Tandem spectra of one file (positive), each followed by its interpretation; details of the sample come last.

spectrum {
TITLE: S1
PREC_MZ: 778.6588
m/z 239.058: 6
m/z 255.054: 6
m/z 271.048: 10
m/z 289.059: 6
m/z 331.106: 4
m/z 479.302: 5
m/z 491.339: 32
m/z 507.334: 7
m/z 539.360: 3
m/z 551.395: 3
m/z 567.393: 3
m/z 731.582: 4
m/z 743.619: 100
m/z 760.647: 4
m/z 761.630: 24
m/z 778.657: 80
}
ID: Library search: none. No formula scored well. Neutral losses: NH3 to 761.630, H2O + NH3 to 743.619. Retention time: 9.6 min.

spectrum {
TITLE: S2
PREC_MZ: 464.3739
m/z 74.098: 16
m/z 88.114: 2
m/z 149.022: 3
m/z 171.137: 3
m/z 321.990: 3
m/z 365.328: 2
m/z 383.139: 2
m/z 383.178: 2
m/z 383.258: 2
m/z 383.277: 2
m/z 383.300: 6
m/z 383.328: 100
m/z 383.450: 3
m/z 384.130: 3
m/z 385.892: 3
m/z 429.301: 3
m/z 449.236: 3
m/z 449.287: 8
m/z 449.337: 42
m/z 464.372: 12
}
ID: Tentatively Didecyl phthalate, CCCCCCCCCCOC(=O)c1ccccc1C(=O)OCCCCCCCCCC or a related isomer (C28H46O4, [M+NH4]+). A better scan would help confirm this. (p = 0.62). Retention time: 9.7 min.
Assigned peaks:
- 464.372: C28H50NO4+ (precursor)
- 383.328: C27H43O+ (loss of CH7NO3)

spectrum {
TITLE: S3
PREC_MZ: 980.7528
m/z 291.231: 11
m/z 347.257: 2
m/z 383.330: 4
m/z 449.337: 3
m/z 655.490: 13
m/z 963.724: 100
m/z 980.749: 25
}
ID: Best ion formula, uncertain: C58H103NNaO9+. This ion alone may not settle the call. (p = 0.59). Retention time: 9.7 min.
Assigned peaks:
- 980.749: C58H103NNaO9+ (precursor)
- 963.724: C58H100NaO9+ (loss of NH3)

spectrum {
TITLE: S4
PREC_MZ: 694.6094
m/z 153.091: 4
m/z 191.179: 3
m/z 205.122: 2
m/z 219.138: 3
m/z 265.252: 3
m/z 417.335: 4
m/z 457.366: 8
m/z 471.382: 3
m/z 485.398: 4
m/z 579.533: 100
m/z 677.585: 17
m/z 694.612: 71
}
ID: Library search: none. Formula candidates: C46H80NO3+ (97% of fragment height). If right, neutral C46H76O3, [M+NH4]+. If C46H80NO3+: peaks explained: 677.585 C46H77O3+, 457.366 C30H49O3+. Neutral losses: NH3 to 677.585. Retention time: 10.2 min.

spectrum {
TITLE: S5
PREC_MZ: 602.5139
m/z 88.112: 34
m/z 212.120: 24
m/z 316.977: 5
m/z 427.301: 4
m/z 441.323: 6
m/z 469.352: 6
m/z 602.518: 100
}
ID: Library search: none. Formula candidates: C38H68NO4+ (55% of fragment height). Low-mass fragments fit 88.112 C5H14N+. Retention time: 10.4 min.

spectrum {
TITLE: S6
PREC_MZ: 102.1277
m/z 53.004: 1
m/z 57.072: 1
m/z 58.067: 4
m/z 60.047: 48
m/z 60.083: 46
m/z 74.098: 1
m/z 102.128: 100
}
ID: Best ion formula, uncertain: C6H16N+. Retention time: 10.7 min.

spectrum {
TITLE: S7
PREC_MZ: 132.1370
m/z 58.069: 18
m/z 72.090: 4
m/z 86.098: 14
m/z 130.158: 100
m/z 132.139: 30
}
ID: Best ion formula, uncertain: C7H18NO+. A better scan would help confirm this. Some main peaks are unassigned, so the spectrum may be mixed. Retention time: 10.7 min.

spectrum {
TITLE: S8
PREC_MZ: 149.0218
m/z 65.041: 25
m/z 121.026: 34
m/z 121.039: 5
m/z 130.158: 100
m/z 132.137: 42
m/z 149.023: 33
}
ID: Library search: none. No formula scored well. Neutral losses: CO to 121.026. Retention time: 10.7 min.

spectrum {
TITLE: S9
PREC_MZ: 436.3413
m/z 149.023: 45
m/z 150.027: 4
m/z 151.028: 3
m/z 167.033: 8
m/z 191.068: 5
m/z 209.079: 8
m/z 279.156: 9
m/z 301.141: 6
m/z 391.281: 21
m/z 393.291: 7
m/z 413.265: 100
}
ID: Best ion formula, uncertain: C26H46NO4+. This ion alone may not settle the call. Some main peaks are unassigned, so the spectrum may be mixed. Retention time: 10.7 min.

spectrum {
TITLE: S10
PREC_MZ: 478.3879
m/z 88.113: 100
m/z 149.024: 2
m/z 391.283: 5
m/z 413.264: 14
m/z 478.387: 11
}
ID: Best ion formula, uncertain: C29H52NO4+. A better scan would help confirm this. Retention time: 10.7 min.

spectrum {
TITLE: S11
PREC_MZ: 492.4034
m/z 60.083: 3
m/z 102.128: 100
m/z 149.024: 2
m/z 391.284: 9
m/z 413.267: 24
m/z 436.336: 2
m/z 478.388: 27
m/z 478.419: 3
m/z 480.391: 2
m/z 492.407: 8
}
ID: Best ion formula, uncertain: C30H54NO4+. (p = 0.50). Retention time: 10.7 min.
Assigned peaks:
- 492.407: C30H54NO4+ (precursor)
- 478.388: C29H52NO4+ (loss of CH2)
- 391.284: C24H39O4+
- 102.128: C6H16N+

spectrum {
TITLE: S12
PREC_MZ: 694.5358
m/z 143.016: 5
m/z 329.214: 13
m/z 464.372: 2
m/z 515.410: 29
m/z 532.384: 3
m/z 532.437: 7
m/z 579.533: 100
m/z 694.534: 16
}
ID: Ion formula C37H77NO8P+; adduct and structure open. Retention time: 10.8 min.

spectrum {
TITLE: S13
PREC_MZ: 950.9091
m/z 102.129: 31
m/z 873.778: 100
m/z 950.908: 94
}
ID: Best ion formula, uncertain: C60H120NO6+. Retention time: 11.0 min.

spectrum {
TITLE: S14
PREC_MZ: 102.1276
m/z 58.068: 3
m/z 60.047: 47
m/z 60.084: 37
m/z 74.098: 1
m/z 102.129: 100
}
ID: Best ion formula, uncertain: C6H16N+. Retention time: 11.1 min.

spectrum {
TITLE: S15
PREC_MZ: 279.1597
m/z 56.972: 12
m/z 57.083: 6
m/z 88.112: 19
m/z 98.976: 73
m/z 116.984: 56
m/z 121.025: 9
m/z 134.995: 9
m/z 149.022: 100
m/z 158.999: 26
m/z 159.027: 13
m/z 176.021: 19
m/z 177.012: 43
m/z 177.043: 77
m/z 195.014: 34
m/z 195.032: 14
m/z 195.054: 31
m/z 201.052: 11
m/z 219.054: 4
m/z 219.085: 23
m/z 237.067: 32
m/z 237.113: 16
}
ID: Likely formula C16H22O4 ([M+H]+, ion C16H23O4+). Some main peaks are unassigned, so the spectrum may be mixed. Retention time: 11.1 min.

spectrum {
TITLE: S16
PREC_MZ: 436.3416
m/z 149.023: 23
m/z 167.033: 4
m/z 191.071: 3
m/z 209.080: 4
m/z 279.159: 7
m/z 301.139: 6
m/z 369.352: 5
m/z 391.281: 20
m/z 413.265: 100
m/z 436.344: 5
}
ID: Best ion formula, uncertain: C26H46NO4+. A better scan would help confirm this. Some main peaks are unassigned, so the spectrum may be mixed. Retention time: 11.2 min.

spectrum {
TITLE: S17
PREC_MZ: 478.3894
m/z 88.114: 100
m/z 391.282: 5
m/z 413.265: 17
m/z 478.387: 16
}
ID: Best ion formula, uncertain: C29H52NO4+. A better scan would help confirm this. Some main peaks are unassigned, so the spectrum may be mixed. Retention time: 11.2 min.

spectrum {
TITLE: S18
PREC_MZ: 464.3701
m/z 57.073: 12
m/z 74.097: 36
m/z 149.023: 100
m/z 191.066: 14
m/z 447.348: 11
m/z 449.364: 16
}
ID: Best ion formula, uncertain: C28H50NO4+. A better scan would help confirm this. (p = 0.75). Retention time: 11.2 min.
Assigned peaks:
- 447.348: C28H47O4+ (loss of NH3)
- 149.023: C8H5O3+

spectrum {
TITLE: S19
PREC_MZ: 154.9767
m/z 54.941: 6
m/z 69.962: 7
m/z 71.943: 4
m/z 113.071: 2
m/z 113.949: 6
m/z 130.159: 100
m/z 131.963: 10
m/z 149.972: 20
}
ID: Likely inorganic or metal-containing ion. A better scan would help confirm this. (p = 0.71). Retention time: 11.2 min.

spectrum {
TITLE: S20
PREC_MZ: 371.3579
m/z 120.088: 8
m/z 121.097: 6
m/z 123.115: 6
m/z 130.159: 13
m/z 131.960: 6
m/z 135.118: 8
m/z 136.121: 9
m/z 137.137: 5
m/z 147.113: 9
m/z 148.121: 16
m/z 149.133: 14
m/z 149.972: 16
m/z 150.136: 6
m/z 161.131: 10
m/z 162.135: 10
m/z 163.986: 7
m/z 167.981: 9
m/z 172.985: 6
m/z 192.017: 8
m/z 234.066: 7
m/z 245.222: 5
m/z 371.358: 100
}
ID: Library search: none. No formula scored well. Low-mass fragments fit 149.133 C11H17+, 135.118 C10H15+, 130.159 C8H20N+. Retention time: 11.2 min.

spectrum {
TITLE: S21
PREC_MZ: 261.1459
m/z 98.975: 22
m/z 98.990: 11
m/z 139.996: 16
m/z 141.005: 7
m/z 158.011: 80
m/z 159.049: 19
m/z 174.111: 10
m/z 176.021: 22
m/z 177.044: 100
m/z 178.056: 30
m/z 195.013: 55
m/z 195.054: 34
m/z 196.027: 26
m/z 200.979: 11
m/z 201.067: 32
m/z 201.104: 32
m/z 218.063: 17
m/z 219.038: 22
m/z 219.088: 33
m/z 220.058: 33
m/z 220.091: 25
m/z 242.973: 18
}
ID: Best ion formula, uncertain: C16H21O3+. This ion alone may not settle the call. Some main peaks are unassigned, so the spectrum may be mixed. Retention time: 11.4 min.

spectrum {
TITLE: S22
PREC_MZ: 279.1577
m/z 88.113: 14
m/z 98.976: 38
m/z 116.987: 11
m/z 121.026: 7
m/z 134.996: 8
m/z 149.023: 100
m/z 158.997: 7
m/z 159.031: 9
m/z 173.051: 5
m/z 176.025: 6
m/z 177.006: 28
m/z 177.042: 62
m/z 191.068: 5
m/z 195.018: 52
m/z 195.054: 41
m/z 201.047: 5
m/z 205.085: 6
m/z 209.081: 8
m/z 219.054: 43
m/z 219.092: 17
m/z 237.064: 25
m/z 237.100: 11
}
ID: Likely formula C16H22O4 ([M+H]+, ion C16H23O4+). Some main peaks are unassigned, so the spectrum may be mixed. Retention time: 11.5 min.

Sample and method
Sample metadata: run type: pooled QC
Study: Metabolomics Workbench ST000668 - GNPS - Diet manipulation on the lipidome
